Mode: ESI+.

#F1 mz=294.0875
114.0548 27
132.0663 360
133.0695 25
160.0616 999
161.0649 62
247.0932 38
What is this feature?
Tentative formulas, best first: C13H16N3O3S+ (100% of fragment height). RT = 26 s

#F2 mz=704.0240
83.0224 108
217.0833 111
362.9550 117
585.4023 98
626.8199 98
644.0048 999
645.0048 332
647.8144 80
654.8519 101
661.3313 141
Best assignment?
Neutral losses: C2H4O2 to 644.0048. Fragments with one fitting formula: 83.0224 C3H3N2O+. RT = 124 s

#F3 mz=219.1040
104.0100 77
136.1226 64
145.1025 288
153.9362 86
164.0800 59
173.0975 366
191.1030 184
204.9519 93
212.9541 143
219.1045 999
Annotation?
Tentative composition C13H15O3+. This scan alone may not settle the call. RT = 187 s

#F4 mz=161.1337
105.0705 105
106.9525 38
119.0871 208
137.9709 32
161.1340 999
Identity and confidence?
Tentative composition C12H17+. RT = 245 s.
Peaks: 161.1340 C12H17+ precursor; 119.0871 C9H11+ (C3H6 lost); 105.0705 C8H9+ (C4H8 lost)

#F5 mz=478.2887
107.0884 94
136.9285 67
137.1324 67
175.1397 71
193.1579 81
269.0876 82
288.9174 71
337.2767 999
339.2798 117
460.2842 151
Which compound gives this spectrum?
A weak lead: LPE 18:2, C23H44NO7P, [M+H]+. RT = 252 s.
Peaks: 460.2842 C23H43NO6P+ (H2O lost); 337.2767 C21H37O3+ (C2H8NO4P lost); 193.1579 C13H21O+; 137.1324 C10H17+

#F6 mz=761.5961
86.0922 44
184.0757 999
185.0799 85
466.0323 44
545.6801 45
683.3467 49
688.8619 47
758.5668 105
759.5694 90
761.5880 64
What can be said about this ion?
Tentative composition C42H83NO8P+. The selected precursor is its M+1 isotope peak. RT = 277 s

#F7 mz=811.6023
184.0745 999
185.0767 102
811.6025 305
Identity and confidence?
Probably PC 38:4, C46H84NO8P, as [M+H]+. The selected precursor is its M+1 isotope peak. RT = 290 s

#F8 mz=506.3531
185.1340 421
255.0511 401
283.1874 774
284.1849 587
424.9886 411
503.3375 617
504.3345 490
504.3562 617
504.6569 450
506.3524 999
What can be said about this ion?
Tentative composition C28H50NaO6+. The selected precursor is its M+1 isotope peak. RT = 291 s

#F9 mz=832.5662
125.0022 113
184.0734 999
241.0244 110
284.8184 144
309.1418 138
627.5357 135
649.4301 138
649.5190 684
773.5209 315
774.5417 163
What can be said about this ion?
Tentative composition C44H83NO11P+. RT = 299 s.
Chance of each structure for C44H82NO11P [M+H]+: p-isopgf2-pc, CCCCCCCCCCCCCCCC(=O)OCC(COP(=O)([O-])OCC[N+](C)(C)C)OC(=O)CCCC=CCC1C(O)CC(O)C1C=CC(O)CCCCC: 21%; something else: 79%
Peaks: 627.5357 C41H71O4+; 241.0244 C10H10O5P+; 184.0734 C5H15NO4P+

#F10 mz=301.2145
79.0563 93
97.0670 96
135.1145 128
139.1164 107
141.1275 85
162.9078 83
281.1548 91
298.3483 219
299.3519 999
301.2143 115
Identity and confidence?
Ion formula C18H30NaO2+; adduct and structure open. This ion alone may not settle the call. Much of the strong signal is not assigned to this ion. RT = 302 s

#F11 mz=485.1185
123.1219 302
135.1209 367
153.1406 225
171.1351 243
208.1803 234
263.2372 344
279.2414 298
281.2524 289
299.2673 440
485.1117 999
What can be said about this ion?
No confident match or formula. RT = 305 s

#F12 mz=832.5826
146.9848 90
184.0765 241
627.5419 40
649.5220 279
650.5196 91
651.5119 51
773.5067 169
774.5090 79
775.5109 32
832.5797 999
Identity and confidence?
Tentative composition C46H84NNaO8P+. RT = 315 s.
Peaks: 832.5797 C46H84NNaO8P+ precursor; 773.5067 C43H75NaO8P+ (C3H9N lost); 184.0765 C12H10NO+; 146.9848 C4H4O4P+

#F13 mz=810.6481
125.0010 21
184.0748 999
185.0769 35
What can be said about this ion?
Tentative composition C47H89NO7P+. RT = 338 s

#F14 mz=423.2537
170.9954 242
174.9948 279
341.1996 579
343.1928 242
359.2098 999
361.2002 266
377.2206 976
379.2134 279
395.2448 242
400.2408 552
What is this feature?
Unknown. RT = 348 s

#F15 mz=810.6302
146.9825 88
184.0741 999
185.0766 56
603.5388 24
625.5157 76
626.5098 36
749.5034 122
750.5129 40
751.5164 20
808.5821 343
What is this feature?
Tentative composition C47H89NO7P+. This scan alone may not settle the call. RT = 363 s.
Peaks: 625.5157 C34H74O7P+ (C13H15N lost); 146.9825 C4H4O4P+

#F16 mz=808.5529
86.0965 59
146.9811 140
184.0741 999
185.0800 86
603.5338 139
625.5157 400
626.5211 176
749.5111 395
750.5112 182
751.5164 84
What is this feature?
Tentative composition C45H79NO9P+. RT = 385 s.
Peaks: 750.5112 C42H73NO8P+ (C3H6O lost); 749.5111 C43H74O8P+ (C2H5NO lost); 603.5338 C39H71O4+; 86.0965 C5H12N+

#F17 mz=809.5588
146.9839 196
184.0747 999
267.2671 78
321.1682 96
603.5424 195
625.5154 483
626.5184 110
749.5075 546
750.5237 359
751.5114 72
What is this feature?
Tentative composition C46H79N2NaO6P+. This ion alone may not settle the call. RT = 402 s.
Peaks: 749.5075 C43H71N2NaO5P+ (C3H8O lost); 267.2671 C18H35O+; 146.9839 C4H4O4P+

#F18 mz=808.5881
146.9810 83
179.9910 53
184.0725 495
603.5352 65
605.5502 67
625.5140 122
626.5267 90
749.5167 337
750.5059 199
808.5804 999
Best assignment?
Probably PC 38:5, C46H82NO8P, as [M+H]+. RT = 416 s.
Peaks: 808.5804 C46H83NO8P+ precursor; 750.5059 C42H73NO8P+ (C4H10 lost); 749.5167 C43H74O8P+ (C3H9N lost); 605.5502 C39H73O4+; 603.5352 C39H71O4+; 184.0725 C5H15NO4P+

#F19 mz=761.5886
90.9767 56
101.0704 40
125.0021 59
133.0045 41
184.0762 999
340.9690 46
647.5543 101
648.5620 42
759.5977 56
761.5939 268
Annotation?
Probably PC 34:1, C42H82NO8P, as [M+H]+. The selected precursor is its M+1 isotope peak. RT = 440 s

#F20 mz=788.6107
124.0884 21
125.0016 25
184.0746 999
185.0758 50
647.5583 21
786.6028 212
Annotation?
Tentative composition C44H85NO8P+. The selected precursor is its M+2 isotope peak. RT = 440 s

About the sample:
Organism: Homo sapiens
MS platform: maXis
Preparation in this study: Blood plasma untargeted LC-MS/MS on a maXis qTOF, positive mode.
Sample metadata: treatment: probe drugs (omeprazole, dextromethorphan, caffeine, midazolam); time: 000 min after dosing; clinical group: before antibiotics; method: LC-MS/MS positive mode maXis; material: blood plasma
Data set: INN - Drug Metabolism Blood
Keywords: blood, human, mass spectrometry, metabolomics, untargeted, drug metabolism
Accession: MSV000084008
